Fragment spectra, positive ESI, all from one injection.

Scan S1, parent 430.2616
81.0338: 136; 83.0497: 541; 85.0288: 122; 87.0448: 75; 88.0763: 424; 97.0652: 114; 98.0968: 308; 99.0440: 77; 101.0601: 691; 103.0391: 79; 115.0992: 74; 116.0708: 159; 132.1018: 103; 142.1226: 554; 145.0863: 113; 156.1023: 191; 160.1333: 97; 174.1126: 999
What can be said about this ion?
Small ions: 174.1126 C8H16NO3+, 160.1333 C8H18NO2+, 156.1023 C8H14NO2+, 145.0863 C7H13O3+, 142.1226 C8H16NO+, 132.1018 C6H14NO2+, 116.0708 C5H10NO2+, 103.0391 C4H7O3+, 101.0601 C5H9O2+, 99.0440 C5H7O2+, 98.0968 C6H12N+, 97.0652 C6H9O+, 88.0763 C4H10NO+, 85.0288 C4H5O2+, 83.0497 C5H7O+, 81.0338 C5H5O+. Tentative formulas, best first: C22H40NO5S+ 0.49. It comes off at 3.7 min.

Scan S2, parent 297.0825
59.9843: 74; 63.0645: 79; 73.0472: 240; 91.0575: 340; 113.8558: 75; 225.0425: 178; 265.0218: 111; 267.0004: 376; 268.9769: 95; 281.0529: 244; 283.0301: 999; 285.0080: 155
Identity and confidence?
Likely iron adduct ion: FeC10H25O4S+. (p = 0.68). It comes off at 15.2 min.

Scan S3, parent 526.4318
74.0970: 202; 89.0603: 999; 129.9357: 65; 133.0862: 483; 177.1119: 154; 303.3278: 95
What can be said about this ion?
Ion formula probably C27H60NO8+. (p = 0.62). It comes off at 11.3 min.

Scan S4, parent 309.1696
67.0549: 61 "C5H7+"; 93.0703: 44 "C7H9+"; 95.0860: 999 "C7H11+"; 111.0443: 52 "C6H7O2+"; 113.0964: 530 "C7H13O+"; 119.0494: 76 "C8H7O+"; 131.0856: 55 "C10H11+"; 145.1016: 139 "C11H13+"; 161.0595: 88 "C10H9O2+"; 170.1095: 44; 171.0803: 44; 179.0707: 58 "C10H11O3+"; 185.1327: 65 "C14H17+"; 187.1483: 45 "C14H19+"; 195.1168: 48 "C15H15+"; 213.1280: 98 "C15H17O+ (loss of C2H8O4)"; 231.1378: 69 "C15H19O2+ (loss of C2H6O3)"; 249.1486: 60 "C15H21O3+ (loss of C2H4O2)"
Best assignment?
C17H25O5+; most likely C17H24O5 as [M+H]+. No structure assigned. (p = 0.77). It comes off at 9.2 min.

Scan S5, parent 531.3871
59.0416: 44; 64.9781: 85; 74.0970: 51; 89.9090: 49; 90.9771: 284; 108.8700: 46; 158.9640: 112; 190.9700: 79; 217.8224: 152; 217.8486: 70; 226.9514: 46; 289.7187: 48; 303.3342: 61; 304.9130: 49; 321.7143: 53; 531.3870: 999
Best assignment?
Ion formula probably C27H56NaO8+. Another ion of the same compound would help confirm this. It comes off at 11.7 min.

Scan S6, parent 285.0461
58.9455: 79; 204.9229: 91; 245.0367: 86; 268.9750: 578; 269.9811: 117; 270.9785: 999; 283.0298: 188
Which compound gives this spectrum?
Reads as inorganic or metal-containing ion. (p = 0.80). It comes off at 14.6 min.

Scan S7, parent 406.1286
74.0970: 127; 107.0493: 53 "C7H7O+"; 284.0573: 39; 303.3362: 84; 324.0855: 59; 326.0660: 199 "C17H12NO6+ (loss of C6H8)"; 336.1221: 93; 352.0822: 300 "C19H14NO6+ (loss of C4H6)"; 363.1094: 88; 364.0810: 209; 373.0937: 34; 376.0793: 34; 377.0892: 65; 378.0868: 52; 378.1348: 659 "C22H20NO5+ (loss of CO)"; 388.1178: 74 "C23H18NO5+ (loss of H2O)"; 391.1050: 157 "C22H17NO6+•"; 406.1282: 999 "C23H20NO6+ (precursor)"
What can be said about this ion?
Ion formula probably C23H20NO6+. (p = 0.81). It comes off at 11.6 min.

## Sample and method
Mass spectrometer: Q Exactive HF
Preparation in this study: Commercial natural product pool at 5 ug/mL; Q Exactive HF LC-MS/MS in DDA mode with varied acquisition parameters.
Sample: method: DDA, AGC target 1E5; dose: 5 ug/mL; material: commercial natural products pool
Dataset: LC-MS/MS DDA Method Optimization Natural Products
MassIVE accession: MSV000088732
